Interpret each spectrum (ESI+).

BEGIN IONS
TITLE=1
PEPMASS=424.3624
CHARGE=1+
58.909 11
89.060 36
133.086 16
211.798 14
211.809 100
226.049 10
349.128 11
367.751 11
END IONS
Ion formula probably C22H50NO6+. Much of the strong signal is not assigned to this ion. Eluted at 1610 s. CE 30.

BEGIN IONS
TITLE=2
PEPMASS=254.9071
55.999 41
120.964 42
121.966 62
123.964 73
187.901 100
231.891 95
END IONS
Likely inorganic or metal-containing ion. The spectrum may be mixed. Eluted at 1610 s. CE 30.

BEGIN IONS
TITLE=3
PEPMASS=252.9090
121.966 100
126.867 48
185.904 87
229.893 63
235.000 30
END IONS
Likely inorganic or metal-containing ion. Eluted at 1610 s. CE 30.

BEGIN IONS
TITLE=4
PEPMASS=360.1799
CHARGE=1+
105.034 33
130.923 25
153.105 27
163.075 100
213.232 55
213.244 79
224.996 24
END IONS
Ion formula probably C20H26NO5+. Much of the strong signal is not assigned to this ion. Eluted at 1611 s. CE 30.

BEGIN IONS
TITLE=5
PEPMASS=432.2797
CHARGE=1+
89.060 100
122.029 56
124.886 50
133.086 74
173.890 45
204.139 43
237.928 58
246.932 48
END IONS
Ion formula probably C18H42NO10+. Much of the strong signal is not assigned to this ion. Eluted at 1611 s. CE 30.

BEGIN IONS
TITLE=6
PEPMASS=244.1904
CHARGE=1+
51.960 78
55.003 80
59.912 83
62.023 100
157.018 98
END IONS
The ion is C13H26NO3+. Much of the strong signal is not assigned to this ion. Eluted at 1612 s. CE 30.

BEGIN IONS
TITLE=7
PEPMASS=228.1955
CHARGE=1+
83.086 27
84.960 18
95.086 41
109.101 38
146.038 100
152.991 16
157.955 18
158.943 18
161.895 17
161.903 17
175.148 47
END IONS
The ion is C13H26NO2+. The spectrum may be mixed. Eluted at 1612 s. CE 30.

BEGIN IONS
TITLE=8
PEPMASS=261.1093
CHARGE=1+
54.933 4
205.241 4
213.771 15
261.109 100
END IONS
The ion is C13H18NaO4+. Another ion of the same compound would help confirm this. Eluted at 1613 s. CE 30.

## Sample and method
Acquired on: Thermo Q Exactive HF-X Orbitrap
Study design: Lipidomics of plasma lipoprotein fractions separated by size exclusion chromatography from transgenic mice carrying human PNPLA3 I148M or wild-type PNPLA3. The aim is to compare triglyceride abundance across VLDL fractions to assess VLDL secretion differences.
Run details: run type: pooled QC; method: reversed phase C30, polarity switching; material: Blood (plasma); chromatography: Reversed phase; Thermo Accucore C30 (150 x 2.1 mm, 2.6 µm); sec fraction: QC Pool
Data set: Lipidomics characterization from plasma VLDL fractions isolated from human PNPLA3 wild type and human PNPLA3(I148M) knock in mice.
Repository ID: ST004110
